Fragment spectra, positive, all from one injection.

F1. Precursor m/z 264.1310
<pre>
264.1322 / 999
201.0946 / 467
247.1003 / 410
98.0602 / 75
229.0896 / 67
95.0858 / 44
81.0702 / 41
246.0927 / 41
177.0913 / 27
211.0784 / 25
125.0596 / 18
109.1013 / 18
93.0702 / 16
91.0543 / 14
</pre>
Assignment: By mass alone: 95.0858 C7H11+, 81.0702 C6H9+. Formula: undetermined. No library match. tR 2.6 min.

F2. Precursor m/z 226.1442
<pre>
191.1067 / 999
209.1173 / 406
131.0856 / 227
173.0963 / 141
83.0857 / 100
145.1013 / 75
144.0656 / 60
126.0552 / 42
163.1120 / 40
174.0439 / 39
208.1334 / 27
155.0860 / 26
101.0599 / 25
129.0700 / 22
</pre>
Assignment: Composition C12H20NO3+; not identified further. A better scan would help confirm this. Estimated probability 0.94. tR 2.6 min.
Peak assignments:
209.1173 = C12H17O3+ (NH3 lost)
191.1067 = C12H15O2+ (H2O + NH3 lost)
173.0963 = C12H13O+ (2 H2O + NH3 lost)
145.1013 = C11H13+ (CH7NO3 lost)
131.0856 = C10H11+ (C2H9NO3 lost)
83.0857 = C6H11+ (C6H9NO3 lost)

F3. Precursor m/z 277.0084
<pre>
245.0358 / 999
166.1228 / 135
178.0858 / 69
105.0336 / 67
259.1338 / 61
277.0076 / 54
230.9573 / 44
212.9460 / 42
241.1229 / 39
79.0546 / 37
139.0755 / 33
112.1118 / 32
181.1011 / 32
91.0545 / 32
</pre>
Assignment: Ion formula probably C10H10N2NaO2S2+. Another ion of the same compound would help confirm this. Estimated probability 0.73. tR 2.6 min.
Peak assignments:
277.0076 = precursor
245.0358 = C10H10N2NaO2S+ (S lost)
105.0336 = C7H5O+ (C3H5N2NaOS2 lost)

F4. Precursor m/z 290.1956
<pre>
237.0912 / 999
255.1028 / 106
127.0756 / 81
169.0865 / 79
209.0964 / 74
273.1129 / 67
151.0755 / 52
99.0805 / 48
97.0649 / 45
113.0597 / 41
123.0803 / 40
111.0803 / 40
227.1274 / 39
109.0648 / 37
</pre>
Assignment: Ion formula probably C14H28NO5+. Some main peaks are unassigned, so the spectrum may be mixed. tR 2.6 min.

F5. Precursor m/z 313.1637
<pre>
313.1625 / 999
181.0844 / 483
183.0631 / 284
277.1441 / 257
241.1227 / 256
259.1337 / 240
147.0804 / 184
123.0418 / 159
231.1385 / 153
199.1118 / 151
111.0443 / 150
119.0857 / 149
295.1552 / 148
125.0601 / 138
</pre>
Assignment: C16H25O6+; most likely C16H24O6 as [M+H]+. No structure assigned. Estimated probability 0.72. tR 2.5 min.
Peak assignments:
313.1625 = precursor
295.1552 = C16H23O5+ (H2O lost)
277.1441 = C16H21O4+ (2 H2O lost)
259.1337 = C16H19O3+ (3 H2O lost)
241.1227 = C16H17O2+ (H8O4 lost)
231.1385 = C15H19O2+ (CH6O4 lost)
199.1118 = C14H15O+ (C2H10O5 lost)
181.0844 = C10H13O3+ (C6H12O3 lost)
147.0804 = C10H11O+ (C6H14O5 lost)
125.0601 = C7H9O2+ (C9H16O4 lost)
119.0857 = C9H11+ (C7H14O6 lost)
111.0443 = C6H7O2+

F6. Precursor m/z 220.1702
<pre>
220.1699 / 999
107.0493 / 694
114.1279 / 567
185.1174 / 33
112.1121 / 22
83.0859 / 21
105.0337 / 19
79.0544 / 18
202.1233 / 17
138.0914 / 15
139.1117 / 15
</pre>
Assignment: Tentatively 2-[[cyclohexyl(methyl)amino]methyl]phenol, CN(Cc1ccccc1O)C1CCCCC1 (C14H21NO, [M+H]+). Likely class: Benzene and substituted derivatives. Estimated probability 0.60. tR 2.5 min.
Ranked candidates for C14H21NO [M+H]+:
2-[[cyclohexyl(methyl)amino]methyl]phenol, CN(Cc1ccccc1O)C1CCCCC1: 60%
something else: 40%
Peak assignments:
220.1699 = precursor
114.1279 = C7H16N+ (C7H6O lost)
107.0493 = C7H7O+ (C7H15N lost)

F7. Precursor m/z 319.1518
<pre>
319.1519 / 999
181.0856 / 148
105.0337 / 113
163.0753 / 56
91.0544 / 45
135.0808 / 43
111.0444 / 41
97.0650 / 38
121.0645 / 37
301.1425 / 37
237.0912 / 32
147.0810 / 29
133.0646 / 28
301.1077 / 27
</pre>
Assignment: Ion formula probably C16H24NaO5+. Another ion of the same compound would help confirm this. Estimated probability 0.64. tR 2.6 min.
Peak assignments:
319.1519 = precursor
301.1425 = C16H22NaO4+ (H2O lost)
181.0856 = C10H13O3+ (C6H11NaO2 lost)
163.0753 = C10H11O2+ (C6H13NaO3 lost)
147.0810 = C10H11O+ (C6H13NaO4 lost)
135.0808 = C9H11O+ (C7H13NaO4 lost)
133.0646 = C9H9O+ (C7H15NaO4 lost)
121.0645 = C8H9O+ (C8H15NaO4 lost)
111.0444 = C6H7O2+
105.0337 = C7H5O+
97.0650 = C6H9O+
91.0544 = C7H7+

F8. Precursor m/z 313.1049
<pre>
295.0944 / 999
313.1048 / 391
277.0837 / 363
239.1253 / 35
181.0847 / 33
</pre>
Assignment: Ion formula probably C16H18NaO5+. Another ion of the same compound would help confirm this. Estimated probability 0.58. tR 2.6 min.
Peak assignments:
313.1048 = precursor
295.0944 = C16H16NaO4+ (H2O lost)

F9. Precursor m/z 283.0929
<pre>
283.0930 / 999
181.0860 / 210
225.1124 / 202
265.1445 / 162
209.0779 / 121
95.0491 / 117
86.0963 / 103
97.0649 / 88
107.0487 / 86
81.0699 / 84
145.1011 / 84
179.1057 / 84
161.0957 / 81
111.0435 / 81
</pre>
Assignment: By mass alone: 86.0963 C5H12N+, 81.0699 C6H9+. Often a marker: 86.0963 (leucine or isoleucine immonium); isomers are possible. Formula: undetermined. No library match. tR 2.6 min.

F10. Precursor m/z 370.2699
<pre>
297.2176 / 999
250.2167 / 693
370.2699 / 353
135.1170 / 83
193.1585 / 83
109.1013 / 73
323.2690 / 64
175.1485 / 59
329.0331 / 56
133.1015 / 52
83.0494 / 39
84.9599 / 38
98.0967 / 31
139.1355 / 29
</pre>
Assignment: C19H36N3O4+; most likely C19H35N3O4 as [M+H]+. No structure assigned. Estimated probability 0.75. tR 2.5 min.
Peak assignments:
370.2699 = precursor
297.2176 = C16H29N2O3+ (C3H7NO lost)
250.2167 = C16H28NO+ (C3H8N2O3 lost)
193.1585 = C13H21O+ (C6H15N3O3 lost)
175.1485 = C13H19+ (C6H17N3O4 lost)
135.1170 = C10H15+
133.1015 = C10H13+
109.1013 = C8H13+

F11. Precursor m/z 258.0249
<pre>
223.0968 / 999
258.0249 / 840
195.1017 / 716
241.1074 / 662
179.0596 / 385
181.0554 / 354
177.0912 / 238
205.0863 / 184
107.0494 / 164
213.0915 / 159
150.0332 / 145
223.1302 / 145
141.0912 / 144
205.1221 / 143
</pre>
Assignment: Formula: undetermined. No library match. tR 2.5 min.

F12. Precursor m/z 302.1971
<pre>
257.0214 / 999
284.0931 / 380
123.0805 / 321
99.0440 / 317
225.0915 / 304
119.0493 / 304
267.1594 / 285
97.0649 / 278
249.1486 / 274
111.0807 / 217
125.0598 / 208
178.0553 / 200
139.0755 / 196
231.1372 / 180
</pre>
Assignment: Ion formula probably C15H28NO5+. Estimated probability 0.75. tR 2.6 min.
Peak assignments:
267.1594 = C15H23O4+ (H2O + NH3 lost)
249.1486 = C15H21O3+ (2 H2O + NH3 lost)
231.1372 = C15H19O2+ (H9NO3 lost)
139.0755 = C8H11O2+ (C7H17NO3 lost)
125.0598 = C7H9O2+ (C8H19NO3 lost)
123.0805 = C8H11O+ (C7H17NO4 lost)
119.0493 = C8H7O+ (C7H21NO4 lost)
111.0807 = C7H11O+ (C8H17NO4 lost)
99.0440 = C5H7O2+
97.0649 = C6H9O+

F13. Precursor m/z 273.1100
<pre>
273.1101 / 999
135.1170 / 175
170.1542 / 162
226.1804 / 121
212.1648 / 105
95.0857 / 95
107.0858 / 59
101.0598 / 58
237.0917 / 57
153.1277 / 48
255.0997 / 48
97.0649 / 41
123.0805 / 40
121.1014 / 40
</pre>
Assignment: C14H18NaO4+; most likely C14H18O4 as [M+Na]+. No structure assigned. Estimated probability 0.83. tR 2.6 min.
Peak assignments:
273.1101 = precursor
255.0997 = C14H16NaO3+ (H2O lost)
153.1277 = C10H17O+ (C4HNaO3 lost)
135.1170 = C10H15+ (C4H3NaO4 lost)
123.0805 = C8H11O+ (C6H7NaO3 lost)
121.1014 = C9H13+ (C5H5NaO4 lost)
107.0858 = C8H11+ (C6H7NaO4 lost)
101.0598 = C5H9O2+ (C9H9NaO2 lost)
97.0649 = C6H9O+ (C8H9NaO3 lost)
95.0857 = C7H11+ (C7H7NaO4 lost)

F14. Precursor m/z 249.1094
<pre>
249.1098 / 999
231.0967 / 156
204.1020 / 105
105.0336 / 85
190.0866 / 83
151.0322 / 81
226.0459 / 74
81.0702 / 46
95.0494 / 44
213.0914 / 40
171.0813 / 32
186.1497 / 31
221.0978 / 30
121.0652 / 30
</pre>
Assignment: Ion formula probably C12H18NaO4+. Another ion of the same compound would help confirm this. tR 2.6 min.

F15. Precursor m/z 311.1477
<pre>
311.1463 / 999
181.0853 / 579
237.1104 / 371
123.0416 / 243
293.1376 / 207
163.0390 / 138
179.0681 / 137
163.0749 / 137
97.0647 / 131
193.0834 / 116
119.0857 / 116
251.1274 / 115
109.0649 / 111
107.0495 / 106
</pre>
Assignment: C16H23O6+; most likely C16H22O6 as [M+H]+. No structure assigned. Estimated probability 0.74. tR 2.6 min.
Peak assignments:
311.1463 = precursor
293.1376 = C16H21O5+ (H2O lost)
251.1274 = C14H19O4+ (C2H4O2 lost)
237.1104 = C13H17O4+ (C3H6O2 lost)
181.0853 = C10H13O3+ (C6H10O3 lost)
163.0749 = C10H11O2+ (C6H12O4 lost)
163.0390 = C9H7O3+ (C7H16O3 lost)
119.0857 = C9H11+ (C7H12O6 lost)
109.0649 = C7H9O+
107.0495 = C7H7O+
97.0647 = C6H9O+

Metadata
Organism or sample type: Marinobacter
MS platform: Q Exactive
Preparation in this study: C18 reversed-phase UHPLC on a Thermo Q Exactive, positive polarity data-dependent MS/MS.
Data set: Bacterial inhibitory zone exp 20190118
Keywords: bacteria
